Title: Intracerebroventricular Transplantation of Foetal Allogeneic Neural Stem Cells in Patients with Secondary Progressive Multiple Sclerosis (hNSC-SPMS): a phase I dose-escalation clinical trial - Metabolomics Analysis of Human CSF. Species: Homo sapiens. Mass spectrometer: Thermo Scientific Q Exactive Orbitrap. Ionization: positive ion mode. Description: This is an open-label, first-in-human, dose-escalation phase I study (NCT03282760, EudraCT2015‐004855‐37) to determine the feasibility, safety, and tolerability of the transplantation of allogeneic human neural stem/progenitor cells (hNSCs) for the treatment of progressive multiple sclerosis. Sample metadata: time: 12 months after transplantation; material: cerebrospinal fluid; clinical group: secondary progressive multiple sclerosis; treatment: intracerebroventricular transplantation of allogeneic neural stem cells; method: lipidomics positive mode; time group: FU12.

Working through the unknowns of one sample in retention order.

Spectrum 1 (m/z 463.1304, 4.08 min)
strong (>30%): 91.0579 [C4H11S+] 223.0632 225.0433 299.0615 [C16H13NO3S+•] 359.0268
medium (5-30%): 52.0112 58.0200 73.0477 95.8646 102.9904 132.9562 [CF3O2S+] 167.0554 170.0874 415.6916 438.3257
Assignment: Best ion formula, uncertain: C23H22F3N2O3S+. (p = 0.90)

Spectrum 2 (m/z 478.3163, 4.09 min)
strong (>30%): 135.0808 [C9H11O+] 209.1171 [C12H17O3+]
medium (5-30%): 52.0237 88.1126 251.1640 [C15H23O3+]
Assignment: [M+NH4]+ of C27H40O6; a weak lead is CC(C)OCC(O)COc1ccc(C(C)(C)c2ccc(OCC(O)COC(C)C)cc2)cc1 or something close to it. Class: Benzene and substituted derivatives. (p = 0.51).
Structure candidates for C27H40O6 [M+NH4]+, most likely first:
CC(C)OCC(O)COc1ccc(C(C)(C)c2ccc(OCC(O)COC(C)C)cc2)cc1: 41%
something else: 59%

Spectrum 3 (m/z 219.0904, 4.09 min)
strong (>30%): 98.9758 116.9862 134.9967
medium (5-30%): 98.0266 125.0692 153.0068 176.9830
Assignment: Probably not a sample metabolite as such: calcium adduct ion, CaC8H19O4+. (p = 0.91) The spectrum may be mixed.

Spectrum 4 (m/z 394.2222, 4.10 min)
strong (>30%): 135.0804 [C9H11O+] 209.1171 [C12H17O3+ from *C(C)(C)c1ccc(OCC(O)CO)cc1]
Assignment: [M+NH4]+ of C21H28O6, probably Bisphenol A bis(2,3-dihydroxypropyl) ether, CC(C)(c1ccc(OCC(O)CO)cc1)c1ccc(OCC(O)CO)cc1. (p = 0.89).
Structure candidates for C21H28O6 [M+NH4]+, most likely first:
Bisphenol A bis(2,3-dihydroxypropyl) ether, CC(C)(c1ccc(OCC(O)CO)cc1)c1ccc(OCC(O)CO)cc1: 89%
something else: 11%

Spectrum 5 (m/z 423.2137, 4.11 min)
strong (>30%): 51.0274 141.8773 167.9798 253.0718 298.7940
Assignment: Composition C24H32NaO5+; not identified further. Another ion of the same compound would help confirm this. Much of the strong signal is not assigned to this ion.

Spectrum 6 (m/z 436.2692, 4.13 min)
strong (>30%): 135.0804 [C9H11O+] 209.1171 [C12H17O3+]
medium (5-30%): 117.0549 [C5H9O3+]
weak (<5%): 56.0155 209.0971 [C15H13O+] 251.1647
Assignment: [M+NH4]+ of C24H34O6, probably CC(C)OCC(O)COc1ccc(C(C)(C)c2ccc(OCC(O)CO)cc2)cc1. Class: Benzene and substituted derivatives. (p = 0.78).
Structure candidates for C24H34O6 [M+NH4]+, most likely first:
CC(C)OCC(O)COc1ccc(C(C)(C)c2ccc(OCC(O)CO)cc2)cc1: 78%
something else: 22%

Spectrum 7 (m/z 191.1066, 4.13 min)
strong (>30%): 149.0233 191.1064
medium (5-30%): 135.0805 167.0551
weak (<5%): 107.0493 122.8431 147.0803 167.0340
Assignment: Composition C12H15O2+; not identified further. Another ion of the same compound would help confirm this. Much of the strong signal is not assigned to this ion.

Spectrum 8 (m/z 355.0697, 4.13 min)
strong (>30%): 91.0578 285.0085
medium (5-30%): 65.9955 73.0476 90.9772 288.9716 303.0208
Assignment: Reads as siloxane background ion. (p = 0.95)

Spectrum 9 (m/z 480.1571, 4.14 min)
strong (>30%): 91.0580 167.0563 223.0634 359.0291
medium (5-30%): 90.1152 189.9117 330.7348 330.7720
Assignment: Reads as siloxane background ion. (p = 0.95)

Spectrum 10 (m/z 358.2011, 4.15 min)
strong (>30%): 191.1068 [C12H15O2+ from *C(C)(C)c1ccc(OCC2CO2)cc1]
medium (5-30%): 135.0807 [C9H11O+] 161.0962 [C11H13O+] 300.0635 358.2006 [precursor]
weak (<5%): 92.0380 237.8401 317.7939
Assignment: [M+NH4]+ of C21H24O4, probably Bisphenol A diglycidyl ether, CC(C)(c1ccc(OCC2CO2)cc1)c1ccc(OCC2CO2)cc1. (p = 0.88).
Structure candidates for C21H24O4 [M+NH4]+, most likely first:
Bisphenol A diglycidyl ether, CC(C)(c1ccc(OCC2CO2)cc1)c1ccc(OCC2CO2)cc1: 88%
something else: 12%

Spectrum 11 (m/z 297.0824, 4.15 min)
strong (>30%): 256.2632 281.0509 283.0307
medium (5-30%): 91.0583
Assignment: Reads as metal adduct ion. (p = 0.76)

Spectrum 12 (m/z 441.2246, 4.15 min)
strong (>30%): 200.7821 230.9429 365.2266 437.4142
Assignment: Best ion formula, uncertain: C24H34NaO6+. A better scan would help confirm this. Much of the strong signal is not assigned to this ion.

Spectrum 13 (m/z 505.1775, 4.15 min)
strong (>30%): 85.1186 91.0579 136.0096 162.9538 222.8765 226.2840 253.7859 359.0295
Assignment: Reads as siloxane background ion. A better scan would help confirm this. (p = 0.93)

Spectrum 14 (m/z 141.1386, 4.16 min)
strong (>30%): 58.0660 [C3H8N+] 141.1386 [precursor]
medium (5-30%): 56.0503 [C3H6N+] 60.0078
Assignment: C8H17N2+; most likely C8H16N2 as [M+H]+. No structure assigned. (p = 0.85)

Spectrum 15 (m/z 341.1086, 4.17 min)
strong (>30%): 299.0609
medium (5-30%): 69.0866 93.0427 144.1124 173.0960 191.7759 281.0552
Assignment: Reads as siloxane background ion. (p = 0.95)
